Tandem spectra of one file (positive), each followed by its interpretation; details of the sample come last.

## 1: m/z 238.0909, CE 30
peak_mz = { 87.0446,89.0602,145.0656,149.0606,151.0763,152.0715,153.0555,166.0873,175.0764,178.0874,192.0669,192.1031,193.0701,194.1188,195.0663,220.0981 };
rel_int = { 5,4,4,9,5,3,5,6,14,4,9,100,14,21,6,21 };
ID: Ranked ion formulas (unconfirmed): C12H16NO2S+ (67% of fragment height). Precursor loses CH3NO to 193.0701. By mass alone: 166.0873 C9H12NO2+, 151.0763 C9H11O2+.

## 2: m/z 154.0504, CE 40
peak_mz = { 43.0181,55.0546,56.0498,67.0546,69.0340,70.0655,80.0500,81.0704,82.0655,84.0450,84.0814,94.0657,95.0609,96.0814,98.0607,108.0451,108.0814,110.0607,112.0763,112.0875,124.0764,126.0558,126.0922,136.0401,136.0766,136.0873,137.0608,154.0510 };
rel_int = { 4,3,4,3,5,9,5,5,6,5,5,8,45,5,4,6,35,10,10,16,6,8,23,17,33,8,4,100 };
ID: C7H8NO3+; most likely C7H7NO3 as [M+H]+. No structure assigned.

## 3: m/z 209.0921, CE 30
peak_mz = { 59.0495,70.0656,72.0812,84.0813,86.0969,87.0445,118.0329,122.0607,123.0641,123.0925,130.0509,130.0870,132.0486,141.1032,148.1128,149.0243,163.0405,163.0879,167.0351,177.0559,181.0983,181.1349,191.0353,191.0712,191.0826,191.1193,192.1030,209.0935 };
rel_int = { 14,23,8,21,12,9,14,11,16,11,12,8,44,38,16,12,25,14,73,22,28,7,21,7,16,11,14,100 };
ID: Ion formula probably C10H13N2O3+.

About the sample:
MS platform: Thermo Orbitrap Exploris 480
Preparation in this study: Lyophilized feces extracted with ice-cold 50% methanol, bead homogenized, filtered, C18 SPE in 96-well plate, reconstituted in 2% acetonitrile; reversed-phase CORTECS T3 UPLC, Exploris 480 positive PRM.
Clinical group: ME/CFS patient
Extract: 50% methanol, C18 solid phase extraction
Material: feces
Run details: condition: MECFS; sample source: Fecal sample
Dataset: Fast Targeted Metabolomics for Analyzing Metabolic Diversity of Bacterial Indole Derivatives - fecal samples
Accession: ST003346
